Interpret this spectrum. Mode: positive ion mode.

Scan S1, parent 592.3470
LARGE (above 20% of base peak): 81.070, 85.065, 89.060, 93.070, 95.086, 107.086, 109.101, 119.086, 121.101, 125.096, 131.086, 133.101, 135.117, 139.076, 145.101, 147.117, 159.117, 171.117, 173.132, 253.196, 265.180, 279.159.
Best ion formula, uncertain: C32H50NO9+. Observed at 284 s.
Fragment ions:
  81.070: C6H9+
  85.065: C5H9O+
  93.070: C7H9+
  95.086: C7H11+
  107.086: C8H11+
  109.101: C8H13+
  119.086: C9H11+
  125.096: C8H13O+
  139.076: C8H11O2+
  171.117: C13H15+
  253.196: C19H25+
  265.180: C16H25O3+
  279.159: C16H23O4+

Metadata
Source given for the study: environmental samples
Acquired on: Q Exactive
Preparation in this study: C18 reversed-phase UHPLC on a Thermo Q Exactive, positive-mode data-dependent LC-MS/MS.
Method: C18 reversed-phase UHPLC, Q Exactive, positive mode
Title: EMP 500 Metabolomics
